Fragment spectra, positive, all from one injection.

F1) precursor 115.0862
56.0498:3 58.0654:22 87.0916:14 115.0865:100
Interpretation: [M+H]+ of C5H10N2O; best candidate, uncertain: 1,3-Dimethyl-2-imidazolidinone, CN1CCN(C)C1=O. RT 5.2 min.
Structure candidates for C5H10N2O [M+H]+, most likely first: 1,3-Dimethyl-2-imidazolidinone, CN1CCN(C)C1=O (68%); 1-methylpiperazin-2-one, CN1CCNCC1=O (7%); something else (25%)
Assigned peaks: m/z 56.0498 C3H6N+ loss of C2H5NO; m/z 58.0654 C3H8N+ loss of C2H3NO; m/z 87.0916 C4H11N2+ loss of CO; m/z 115.0865 C5H11N2O+ precursor

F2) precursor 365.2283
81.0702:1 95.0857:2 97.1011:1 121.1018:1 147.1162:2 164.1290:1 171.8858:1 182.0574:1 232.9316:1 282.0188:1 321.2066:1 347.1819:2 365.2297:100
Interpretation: Ion formula probably C19H34NaO5+. This ion alone may not settle the call. RT 5.2 min.

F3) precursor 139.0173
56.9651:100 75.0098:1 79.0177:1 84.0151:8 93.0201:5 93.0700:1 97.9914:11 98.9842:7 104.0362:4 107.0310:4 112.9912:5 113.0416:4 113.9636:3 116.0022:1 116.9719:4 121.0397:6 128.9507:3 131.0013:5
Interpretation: Reads as calcium adduct ion (CaC4H7N2O+). RT 5.2 min.

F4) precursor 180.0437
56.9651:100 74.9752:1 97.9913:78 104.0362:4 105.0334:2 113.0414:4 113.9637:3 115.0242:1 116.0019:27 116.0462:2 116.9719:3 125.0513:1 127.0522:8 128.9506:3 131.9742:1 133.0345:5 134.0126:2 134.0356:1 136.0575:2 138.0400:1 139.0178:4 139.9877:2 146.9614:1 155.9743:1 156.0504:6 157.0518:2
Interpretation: Reads as calcium adduct ion (CaC6H10N3O+). RT 5.2 min.

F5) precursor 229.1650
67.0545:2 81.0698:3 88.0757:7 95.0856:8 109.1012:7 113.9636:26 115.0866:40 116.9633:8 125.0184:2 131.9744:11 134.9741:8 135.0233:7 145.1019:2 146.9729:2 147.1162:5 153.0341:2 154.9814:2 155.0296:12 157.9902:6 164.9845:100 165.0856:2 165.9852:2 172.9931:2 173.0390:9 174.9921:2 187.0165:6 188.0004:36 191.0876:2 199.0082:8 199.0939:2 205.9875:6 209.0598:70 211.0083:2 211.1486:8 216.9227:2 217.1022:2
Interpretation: Composition C10H21N4O2+; not identified further. This scan alone may not settle the call. Some main peaks are unassigned, so the spectrum may be mixed. RT 5.2 min.

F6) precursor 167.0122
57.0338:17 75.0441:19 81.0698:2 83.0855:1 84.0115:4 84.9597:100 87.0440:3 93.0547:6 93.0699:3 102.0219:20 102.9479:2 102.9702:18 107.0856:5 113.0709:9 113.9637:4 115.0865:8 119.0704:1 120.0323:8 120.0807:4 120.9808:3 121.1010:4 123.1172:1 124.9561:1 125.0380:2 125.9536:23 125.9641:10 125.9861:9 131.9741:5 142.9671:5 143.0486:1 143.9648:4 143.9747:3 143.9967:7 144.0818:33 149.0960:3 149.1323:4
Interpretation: Reads as calcium adduct ion (CaC5H7N2O2+). RT 5.3 min.

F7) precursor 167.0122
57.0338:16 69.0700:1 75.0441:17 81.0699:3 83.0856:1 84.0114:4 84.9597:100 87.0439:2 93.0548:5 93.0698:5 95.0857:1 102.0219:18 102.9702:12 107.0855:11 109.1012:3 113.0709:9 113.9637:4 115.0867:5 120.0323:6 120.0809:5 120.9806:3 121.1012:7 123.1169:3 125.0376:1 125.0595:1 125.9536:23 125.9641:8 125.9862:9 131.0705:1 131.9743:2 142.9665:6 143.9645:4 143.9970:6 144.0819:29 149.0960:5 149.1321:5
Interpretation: Reads as calcium adduct ion (CaC5H7N2O2+). RT 5.2 min.

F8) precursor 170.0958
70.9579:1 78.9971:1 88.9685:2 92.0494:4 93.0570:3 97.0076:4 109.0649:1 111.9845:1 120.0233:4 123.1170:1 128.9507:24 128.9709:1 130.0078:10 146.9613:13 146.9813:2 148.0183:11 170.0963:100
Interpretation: Ion formula probably C12H12N+. RT 5.2 min.

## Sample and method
Source: Gorilla gorilla
Instrument: Q Exactive
Study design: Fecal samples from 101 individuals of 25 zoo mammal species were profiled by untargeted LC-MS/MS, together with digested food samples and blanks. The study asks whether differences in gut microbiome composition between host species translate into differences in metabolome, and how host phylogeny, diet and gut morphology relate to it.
Material: feces
Method: LC-MS/MS, Q Exactive, DDA
Extract: 50% methanol
Title: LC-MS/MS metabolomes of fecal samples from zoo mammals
Tags: Feces
